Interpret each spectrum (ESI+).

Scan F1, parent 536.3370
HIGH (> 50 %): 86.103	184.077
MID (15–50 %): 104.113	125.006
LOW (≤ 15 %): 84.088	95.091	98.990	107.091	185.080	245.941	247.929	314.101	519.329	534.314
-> Best ion formula, uncertain: C26H51NO8P+. This scan alone may not settle the call. Some main peaks are unassigned, so the spectrum may be mixed. tR 3.1 min.

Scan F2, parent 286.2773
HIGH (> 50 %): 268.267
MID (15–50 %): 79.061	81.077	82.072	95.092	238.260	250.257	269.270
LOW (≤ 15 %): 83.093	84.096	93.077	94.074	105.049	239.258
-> Losses from the precursor: H2O to 268.267, 2 H2O to 250.257. Formula: undetermined. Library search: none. tR 3.2 min.

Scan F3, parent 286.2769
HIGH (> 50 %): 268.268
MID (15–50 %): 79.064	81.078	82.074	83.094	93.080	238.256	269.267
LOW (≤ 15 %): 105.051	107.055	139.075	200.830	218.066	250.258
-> Losses from the precursor: H2O to 268.268, 2 H2O to 250.258. Formula: undetermined. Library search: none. tR 3.2 min.

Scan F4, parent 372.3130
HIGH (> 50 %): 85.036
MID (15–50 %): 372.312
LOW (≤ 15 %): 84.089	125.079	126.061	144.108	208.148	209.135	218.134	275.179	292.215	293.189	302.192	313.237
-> Best ion formula, uncertain: C21H42NO4+. The call may need more than this one scan. tR 3.3 min.

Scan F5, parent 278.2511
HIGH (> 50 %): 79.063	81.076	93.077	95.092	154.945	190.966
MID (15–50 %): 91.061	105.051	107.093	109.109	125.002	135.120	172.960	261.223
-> Formula: undetermined. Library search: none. tR 3.3 min.

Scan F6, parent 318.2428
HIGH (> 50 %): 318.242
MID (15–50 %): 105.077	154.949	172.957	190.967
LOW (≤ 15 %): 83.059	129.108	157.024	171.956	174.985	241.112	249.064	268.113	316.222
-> Best ion formula, uncertain: C20H32NO2+. Some main peaks are unassigned, so the spectrum may be mixed. tR 3.4 min.

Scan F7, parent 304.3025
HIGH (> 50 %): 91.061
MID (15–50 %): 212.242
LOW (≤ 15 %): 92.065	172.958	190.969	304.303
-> Best ion formula, uncertain: C21H38N+. This scan alone may not settle the call. Some main peaks are unassigned, so the spectrum may be mixed. tR 3.4 min.

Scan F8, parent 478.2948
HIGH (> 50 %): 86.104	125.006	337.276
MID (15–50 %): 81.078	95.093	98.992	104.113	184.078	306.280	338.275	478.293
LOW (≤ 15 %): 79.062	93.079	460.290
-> Best ion formula, uncertain: C23H45NO7P+. tR 3.4 min.

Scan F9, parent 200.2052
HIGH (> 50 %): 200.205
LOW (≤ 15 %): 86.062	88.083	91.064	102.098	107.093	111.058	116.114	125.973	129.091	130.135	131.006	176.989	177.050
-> Formula: undetermined. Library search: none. tR 3.5 min.

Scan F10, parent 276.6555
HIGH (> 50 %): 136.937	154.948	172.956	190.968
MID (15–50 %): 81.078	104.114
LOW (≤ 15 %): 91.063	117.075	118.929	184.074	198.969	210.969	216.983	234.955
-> Reads as inorganic or metal-containing ion. (p = 0.80). tR 3.5 min.

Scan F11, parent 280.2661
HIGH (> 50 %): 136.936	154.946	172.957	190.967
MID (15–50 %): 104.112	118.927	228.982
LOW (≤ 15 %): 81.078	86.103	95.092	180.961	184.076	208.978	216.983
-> Best ion formula, uncertain: C18H34NO+. May be an in-source fragment. Some main peaks are unassigned, so the spectrum may be mixed. tR 3.5 min.

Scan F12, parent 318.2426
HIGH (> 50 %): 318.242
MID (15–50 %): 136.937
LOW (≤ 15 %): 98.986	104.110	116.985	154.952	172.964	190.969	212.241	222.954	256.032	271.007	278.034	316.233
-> Best ion formula, uncertain: C20H32NO2+. tR 3.6 min.

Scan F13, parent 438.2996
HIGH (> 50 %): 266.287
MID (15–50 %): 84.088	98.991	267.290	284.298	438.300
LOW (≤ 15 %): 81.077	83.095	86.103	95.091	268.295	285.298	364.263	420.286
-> Tentatively the lipid LPE O-16:1 (C21H44NO6P, [M+H]+). This scan alone may not settle the call. (p = 0.54). tR 3.6 min.
Annotated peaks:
  266.287 C18H36N+ loss of C3H9O6P
  284.298 C18H38NO+ loss of C3H7O5P
  364.263 C18H39NO4P+ loss of C3H6O2
  420.286 C21H43NO5P+ loss of H2O
  438.300 precursor

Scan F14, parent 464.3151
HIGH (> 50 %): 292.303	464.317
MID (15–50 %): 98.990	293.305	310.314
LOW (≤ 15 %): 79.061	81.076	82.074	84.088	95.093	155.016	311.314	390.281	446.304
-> Probably LPE O-18:2, C23H46NO6P, as [M+H]+. (p = 0.79). tR 3.6 min.
Annotated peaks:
  292.303 C20H38N+ loss of C3H9O6P
  310.314 C20H40NO+ loss of C3H7O5P
  390.281 C20H41NO4P+ loss of C3H6O2
  446.304 C23H45NO5P+ loss of H2O
  464.317 precursor

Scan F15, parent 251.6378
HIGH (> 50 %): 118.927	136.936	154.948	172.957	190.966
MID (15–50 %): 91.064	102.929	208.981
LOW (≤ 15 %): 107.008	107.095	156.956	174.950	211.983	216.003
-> Reads as inorganic or metal-containing ion. (p = 0.80). tR 3.6 min.

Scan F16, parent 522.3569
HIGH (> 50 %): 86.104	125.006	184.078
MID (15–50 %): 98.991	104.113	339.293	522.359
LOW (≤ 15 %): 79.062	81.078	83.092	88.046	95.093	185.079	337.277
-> The ion is C26H53NO7P+. Some main peaks are unassigned, so the spectrum may be mixed. tR 3.7 min.

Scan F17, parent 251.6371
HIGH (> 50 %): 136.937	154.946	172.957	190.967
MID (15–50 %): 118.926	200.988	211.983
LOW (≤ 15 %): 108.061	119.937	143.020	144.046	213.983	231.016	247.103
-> Reads as inorganic or metal-containing ion. (p = 0.80). tR 3.7 min.

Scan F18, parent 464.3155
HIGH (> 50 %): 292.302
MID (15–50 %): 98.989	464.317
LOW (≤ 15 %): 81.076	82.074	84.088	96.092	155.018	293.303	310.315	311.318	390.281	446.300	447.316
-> Probably LPE O-18:2, C23H46NO6P, as [M+H]+. (p = 0.77). tR 3.7 min.
Annotated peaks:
  292.302 C20H38N+ loss of C3H9O6P
  390.281 C20H41NO4P+ loss of C3H6O2
  464.317 precursor

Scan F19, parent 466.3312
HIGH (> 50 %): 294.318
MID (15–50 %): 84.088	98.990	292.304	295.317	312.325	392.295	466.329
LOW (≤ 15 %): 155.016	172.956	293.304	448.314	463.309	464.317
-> Tentatively the lipid LPE O-18:1 (C23H48NO6P, [M+H]+). (p = 0.58). tR 3.8 min.
Annotated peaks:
  294.318 C20H40N+ loss of C3H9O6P
  312.325 C20H42NO+ loss of C3H7O5P
  392.295 C20H43NO4P+ loss of C3H6O2
  466.329 precursor

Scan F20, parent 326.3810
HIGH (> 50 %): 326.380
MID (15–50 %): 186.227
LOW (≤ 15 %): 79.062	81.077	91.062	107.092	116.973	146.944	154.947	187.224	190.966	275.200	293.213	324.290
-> Best ion formula, uncertain: C22H48N+. This scan alone may not settle the call. tR 3.8 min.

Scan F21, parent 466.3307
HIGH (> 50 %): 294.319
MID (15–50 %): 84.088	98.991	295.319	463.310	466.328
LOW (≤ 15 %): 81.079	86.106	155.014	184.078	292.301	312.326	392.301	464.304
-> Best ion formula, uncertain: C23H49NO6P+. tR 3.8 min.

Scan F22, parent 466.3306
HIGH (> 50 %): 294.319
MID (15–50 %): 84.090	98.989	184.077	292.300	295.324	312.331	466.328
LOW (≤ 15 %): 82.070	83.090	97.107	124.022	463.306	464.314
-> Tentatively the lipid LPE O-18:1 (C23H48NO6P, [M+H]+). tR 3.8 min.

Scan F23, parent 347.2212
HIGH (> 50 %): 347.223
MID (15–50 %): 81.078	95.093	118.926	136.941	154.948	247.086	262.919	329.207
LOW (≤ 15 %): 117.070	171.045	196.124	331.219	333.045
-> Best ion formula, uncertain: C21H31O4+. This scan alone may not settle the call. Some main peaks are unassigned, so the spectrum may be mixed. tR 3.9 min.

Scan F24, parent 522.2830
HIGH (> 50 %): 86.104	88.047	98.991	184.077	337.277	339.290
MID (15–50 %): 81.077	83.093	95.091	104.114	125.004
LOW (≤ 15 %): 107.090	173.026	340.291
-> Best ion formula, uncertain: C24H45NO9P+. Some main peaks are unassigned, so the spectrum may be mixed. tR 3.9 min.

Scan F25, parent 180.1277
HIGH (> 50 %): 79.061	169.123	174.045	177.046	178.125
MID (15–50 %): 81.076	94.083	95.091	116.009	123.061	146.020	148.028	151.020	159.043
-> Formula: undetermined. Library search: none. tR 4.0 min.

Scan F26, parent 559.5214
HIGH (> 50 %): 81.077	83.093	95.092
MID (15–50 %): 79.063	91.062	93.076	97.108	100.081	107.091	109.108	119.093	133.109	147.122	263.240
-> Best ion formula, uncertain: C36H67N2O2+. This ion alone may not settle the call. Some main peaks are unassigned, so the spectrum may be mixed. tR 4.0 min.

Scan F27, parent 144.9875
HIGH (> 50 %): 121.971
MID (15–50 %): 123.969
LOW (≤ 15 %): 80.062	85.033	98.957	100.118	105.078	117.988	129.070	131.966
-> Reads as inorganic or metal-containing ion. (p = 0.80). tR 4.1 min.

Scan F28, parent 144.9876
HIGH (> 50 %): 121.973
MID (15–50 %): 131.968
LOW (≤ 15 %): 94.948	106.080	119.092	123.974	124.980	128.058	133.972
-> Reads as inorganic or metal-containing ion. This scan alone may not settle the call. (p = 0.77). tR 4.1 min.

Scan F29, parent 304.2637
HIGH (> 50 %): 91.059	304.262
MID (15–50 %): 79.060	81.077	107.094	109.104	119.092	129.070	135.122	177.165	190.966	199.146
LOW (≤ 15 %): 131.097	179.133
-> Best ion formula, uncertain: C20H34NO+. This scan alone may not settle the call. Some main peaks are unassigned, so the spectrum may be mixed. tR 4.1 min.

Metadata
Organism: Mus musculus
Mass spectrometer: impact
Preparation in this study: Tissue homogenized in 50% methanol (aqueous) then 3:1 dichloromethane:methanol (organic); UHPLC C8 column, water/acetonitrile with 0.1% formic acid; Bruker Maxis Impact HD QTOF, positive mode, data-dependent MS/MS.
Run details: material: ear tissue, lesion-adjacent edge or matched edge; extract: aqueous (50% methanol); treatment: Leishmania major infection; time: 8 weeks post-infection
Title: Leishmania major ear infection Apr 2017
